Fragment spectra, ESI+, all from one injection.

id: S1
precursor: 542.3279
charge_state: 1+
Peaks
59.061|100
71.086|7 <C5H11+>
86.097|19 <C5H12N+>
88.113|25 <C5H14N+>
102.128|10 <C6H16N+>
104.108|19 <C5H14NO+>
125.000|10 <C2H6O4P+>
184.074|90 <C5H15NO4P+>
469.121|11
542.326|19 <C28H49NO7P+ precursor>
Assignment: Best ion formula, uncertain: C28H49NO7P+. This scan alone may not settle the call. Eluted at 2.5 min.

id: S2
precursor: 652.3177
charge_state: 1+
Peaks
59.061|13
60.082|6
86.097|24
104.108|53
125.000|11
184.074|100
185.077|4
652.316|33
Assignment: Low-mass fragments fit 104.108 C5H14NO+, 86.097 C5H12N+, 60.082 C3H10N+, 59.061 C2H7N2+. Eluted at 2.5 min.

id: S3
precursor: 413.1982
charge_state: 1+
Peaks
59.061|18
81.034|5 <C5H5O+>
88.113|8
107.086|5 <C8H11+>
111.045|10 <C6H7O2+>
119.086|39 <C9H11+>
133.065|100 <C9H9O+>
134.069|7
135.081|9 <C9H11O+>
279.123|9 <C15H19O5+>
Assignment: Best ion formula, uncertain: C24H29O6+. This scan alone may not settle the call. Eluted at 2.5 min.

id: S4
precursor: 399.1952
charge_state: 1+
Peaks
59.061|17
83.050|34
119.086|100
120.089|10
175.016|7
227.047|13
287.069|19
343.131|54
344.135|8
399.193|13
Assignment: Low-mass fragments fit 119.086 C9H11+, 59.061 C2H7N2+. Eluted at 2.5 min.

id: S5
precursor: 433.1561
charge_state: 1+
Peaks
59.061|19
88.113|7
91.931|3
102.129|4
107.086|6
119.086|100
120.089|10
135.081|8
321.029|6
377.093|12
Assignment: Low-mass fragments fit 119.086 C9H11+, 107.086 C8H11+, 88.113 C5H14N+, 59.061 C2H7N2+. Ranked ion formulas (unconfirmed): C28H21N2O3+ 0.12. Eluted at 2.5 min.

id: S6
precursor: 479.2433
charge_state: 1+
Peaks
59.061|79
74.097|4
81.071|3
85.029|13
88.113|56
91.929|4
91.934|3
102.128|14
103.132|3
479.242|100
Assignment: Low-mass fragments fit 102.128 C6H16N+, 88.113 C5H14N+, 85.029 C4H5O2+, 59.061 C2H7N2+. Eluted at 2.5 min.

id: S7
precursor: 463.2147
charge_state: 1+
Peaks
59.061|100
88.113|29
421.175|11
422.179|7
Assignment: Low-mass fragments fit 88.113 C5H14N+, 59.061 C2H7N2+. Eluted at 2.5 min.

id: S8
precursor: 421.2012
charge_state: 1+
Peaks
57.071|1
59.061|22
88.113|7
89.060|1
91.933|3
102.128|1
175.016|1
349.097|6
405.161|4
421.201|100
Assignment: Low-mass fragments fit 102.128 C6H16N+, 89.060 C4H9O2+, 88.113 C5H14N+, 59.061 C2H7N2+, 57.071 C4H9+. Eluted at 2.6 min.

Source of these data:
Sample origin: Homo sapiens
MS platform: Q-Exactive
Preparation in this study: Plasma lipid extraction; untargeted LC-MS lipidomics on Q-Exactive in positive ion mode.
This injection: material: plasma; method: positive mode LC-MS, Q-Exactive; clinical group: early-stage lung cancer
Dataset: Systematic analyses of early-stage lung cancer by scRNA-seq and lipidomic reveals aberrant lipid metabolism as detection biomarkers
